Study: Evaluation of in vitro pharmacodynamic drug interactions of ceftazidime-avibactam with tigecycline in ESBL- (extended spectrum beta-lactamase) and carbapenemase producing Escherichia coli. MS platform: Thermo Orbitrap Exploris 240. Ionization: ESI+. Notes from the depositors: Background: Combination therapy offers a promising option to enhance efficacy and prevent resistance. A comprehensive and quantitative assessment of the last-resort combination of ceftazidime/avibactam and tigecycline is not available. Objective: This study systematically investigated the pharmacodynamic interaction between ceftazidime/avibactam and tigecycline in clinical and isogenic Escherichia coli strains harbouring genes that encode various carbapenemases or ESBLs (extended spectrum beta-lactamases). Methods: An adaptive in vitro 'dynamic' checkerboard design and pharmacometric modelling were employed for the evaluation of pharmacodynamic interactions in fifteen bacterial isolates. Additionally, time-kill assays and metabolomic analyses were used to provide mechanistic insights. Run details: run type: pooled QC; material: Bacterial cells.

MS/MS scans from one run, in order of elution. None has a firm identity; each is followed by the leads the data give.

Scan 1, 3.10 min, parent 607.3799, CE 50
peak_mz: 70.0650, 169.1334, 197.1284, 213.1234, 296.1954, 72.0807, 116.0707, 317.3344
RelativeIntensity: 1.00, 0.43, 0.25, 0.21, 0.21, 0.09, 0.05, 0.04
ion: C4H8N+, C9H17N2O+, C10H17N2O2+, C10H17N2O3+, C13H24N6O2+•, C4H10N+, C5H10NO2+, -
Assignment: Tentatively CC(C)C(NC(=O)C1CCCN1)C(=O)NC(C(=O)NC(C(=O)N1CCCC1C(=O)N1CCCC1C(=O)O)C(C)C)C(C)C or a related isomer (C30H50N6O7, [M+H]+). Class: Polypeptides.
Ranked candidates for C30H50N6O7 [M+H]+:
  CC(C)C(NC(=O)C1CCCN1)C(=O)NC(C(=O)NC(C(=O)N1CCCC1C(=O)N1CCCC1C(=O)O)C(C)C)C(C)C (0.60)
  something else (0.40)

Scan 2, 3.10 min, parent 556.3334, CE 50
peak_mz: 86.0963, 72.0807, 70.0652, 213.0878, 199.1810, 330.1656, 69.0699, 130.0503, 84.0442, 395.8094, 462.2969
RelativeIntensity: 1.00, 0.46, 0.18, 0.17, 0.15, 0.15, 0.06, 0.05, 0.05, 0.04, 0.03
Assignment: Low-mass fragments fit 86.0963 C5H12N+, 84.0442 C4H6NO+, 72.0807 C4H10N+, 70.0652 C4H8N+, 69.0699 C5H9+. Possible markers: 86.0963 (leucine or isoleucine immonium), 70.0652 (proline immonium).

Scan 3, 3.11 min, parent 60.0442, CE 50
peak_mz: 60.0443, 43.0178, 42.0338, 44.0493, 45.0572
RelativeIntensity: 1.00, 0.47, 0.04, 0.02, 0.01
ion: C2H6NO+ (precursor), C2H3O+ (loss of NH3), C2H4N+ (loss of H2O), -, -
Assignment: The ion is C2H6NO+. Class: Carboximidic acids and derivatives. Possibly formed in the source.

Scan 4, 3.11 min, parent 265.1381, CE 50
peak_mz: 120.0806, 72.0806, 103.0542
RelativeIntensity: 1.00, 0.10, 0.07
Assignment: Low-mass fragments fit 120.0806 C8H10N+, 103.0542 C8H7+, 72.0806 C4H10N+. Possible markers: 120.0806 (phenylalanine immonium). The spectrum may be mixed.

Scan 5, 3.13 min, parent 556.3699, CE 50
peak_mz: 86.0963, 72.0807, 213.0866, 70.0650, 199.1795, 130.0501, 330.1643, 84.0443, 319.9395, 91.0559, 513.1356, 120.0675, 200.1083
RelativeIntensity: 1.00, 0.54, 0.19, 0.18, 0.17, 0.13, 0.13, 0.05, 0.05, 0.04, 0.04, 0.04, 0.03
ion: C5H12N+, C4H10N+, C9H13N2O4+, C4H8N+, C11H23N2O+, C5H8NO3+, -, C4H6NO+, -, -, -, -, -
Assignment: Ion formula probably C27H50N5O7+.

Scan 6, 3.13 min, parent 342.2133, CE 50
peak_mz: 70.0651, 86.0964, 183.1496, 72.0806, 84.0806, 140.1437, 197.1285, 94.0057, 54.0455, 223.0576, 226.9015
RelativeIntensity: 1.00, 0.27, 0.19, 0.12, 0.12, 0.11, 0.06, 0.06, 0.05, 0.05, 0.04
ion: C4H8N+, C5H12N+, C10H19N2O+, C4H10N+, C5H10N+, C9H18N+, C10H17N2O2+, -, -, -, -
Assignment: Ion formula probably C15H28N5O4+. The spectrum may be mixed.

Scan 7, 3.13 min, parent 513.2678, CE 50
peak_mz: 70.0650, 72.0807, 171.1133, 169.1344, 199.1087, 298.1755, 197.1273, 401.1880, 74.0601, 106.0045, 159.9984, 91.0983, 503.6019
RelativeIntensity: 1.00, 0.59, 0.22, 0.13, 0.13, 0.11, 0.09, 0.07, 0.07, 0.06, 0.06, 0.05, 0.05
ion: C4H8N+, C4H10N+, -, C9H17N2O+, C12H16NaO+, C14H24N3O4+, C10H17N2O2+, -, C3H8NO+, -, C3H2N3O5+, -, -
Assignment: C25H38N4NaO6+; most likely C25H38N4O6 as [M+Na]+. No structure assigned. A better scan would help confirm this.

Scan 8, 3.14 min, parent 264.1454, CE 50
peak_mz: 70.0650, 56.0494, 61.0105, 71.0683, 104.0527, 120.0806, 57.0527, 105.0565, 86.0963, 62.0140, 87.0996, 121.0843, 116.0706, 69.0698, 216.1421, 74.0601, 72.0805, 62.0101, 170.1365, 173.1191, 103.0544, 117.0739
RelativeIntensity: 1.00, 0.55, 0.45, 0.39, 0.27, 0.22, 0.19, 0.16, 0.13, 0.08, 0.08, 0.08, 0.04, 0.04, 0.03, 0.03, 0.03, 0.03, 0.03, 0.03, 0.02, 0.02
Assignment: C11H23N2O3S+; most likely C11H22N2O3S as [M+H]+. No structure assigned. Class: Carboxylic acids and derivatives. The selected precursor is its M+1 isotope peak.

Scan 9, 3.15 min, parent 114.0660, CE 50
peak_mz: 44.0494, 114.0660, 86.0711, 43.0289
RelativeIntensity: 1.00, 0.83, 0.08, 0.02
ion: C2H6N+ (loss of C2H2N2O), C4H8N3O+ (precursor), C3H8N3+ (loss of CO), -
Assignment: [M+H]+ of C4H7N3O, probably Creatinine, CN1CC(=O)NC1=N.
Ranked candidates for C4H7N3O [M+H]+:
  Creatinine, CN1CC(=O)NC1=N (0.71)
  something else (0.29)

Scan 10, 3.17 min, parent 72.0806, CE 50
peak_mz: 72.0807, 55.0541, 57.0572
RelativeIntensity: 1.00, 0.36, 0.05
ion: C4H10N+ (precursor), C4H7+ (loss of NH3), -
Assignment: The ion is C4H10N+.

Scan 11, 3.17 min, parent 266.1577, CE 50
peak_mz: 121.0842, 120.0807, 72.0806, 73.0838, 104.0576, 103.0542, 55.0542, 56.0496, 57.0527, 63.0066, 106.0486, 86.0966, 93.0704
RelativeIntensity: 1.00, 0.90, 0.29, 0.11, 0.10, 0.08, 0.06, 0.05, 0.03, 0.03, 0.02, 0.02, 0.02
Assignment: The ion is C14H21N2O3+. Class: Carboxylic acids and derivatives. The selected precursor is its M+1 isotope peak.

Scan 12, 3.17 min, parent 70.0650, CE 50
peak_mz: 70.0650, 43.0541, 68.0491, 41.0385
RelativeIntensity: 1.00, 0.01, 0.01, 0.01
ion: C4H8N+ (precursor), C3H7+ (loss of HCN), -, C3H5+ (loss of CH3N)
Assignment: The ion is C4H8N+. Possibly formed in the source.

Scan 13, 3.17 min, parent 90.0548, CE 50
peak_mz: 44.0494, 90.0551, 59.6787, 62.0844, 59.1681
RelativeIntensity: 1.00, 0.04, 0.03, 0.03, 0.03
ion: C2H6N+ (loss of CH2O2), C3H8NO2+ (precursor), -, -, -
Assignment: The ion is C3H8NO2+. Possibly formed in the source.

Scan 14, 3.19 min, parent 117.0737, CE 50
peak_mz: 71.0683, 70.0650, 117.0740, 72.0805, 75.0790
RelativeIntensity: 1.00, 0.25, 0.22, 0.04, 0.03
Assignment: The ion is C5H10NO2+. The selected precursor is its M+1 isotope peak.

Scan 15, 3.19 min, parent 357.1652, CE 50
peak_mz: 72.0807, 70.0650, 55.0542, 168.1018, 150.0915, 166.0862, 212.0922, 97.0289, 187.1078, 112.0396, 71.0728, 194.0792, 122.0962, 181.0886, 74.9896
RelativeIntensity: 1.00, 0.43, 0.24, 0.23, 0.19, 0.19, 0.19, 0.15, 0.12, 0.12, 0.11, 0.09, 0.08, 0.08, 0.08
ion: C4H10N+, C4H8N+, C4H7+, C9H14NO2+, C9H12NO+, C9H12NO2+, C10H14NO4+, C5H5O2+, C8H15N2O3+, C5H6NO2+, -, -, C8H12N+, -, -
Assignment: Ion formula probably C16H25N2O7+.

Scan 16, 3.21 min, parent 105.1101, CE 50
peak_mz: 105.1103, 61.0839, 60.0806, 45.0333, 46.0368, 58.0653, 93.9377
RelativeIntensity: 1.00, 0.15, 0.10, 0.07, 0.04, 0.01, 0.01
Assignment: The ion is C5H14NO+. The selected precursor is its M+1 isotope peak.
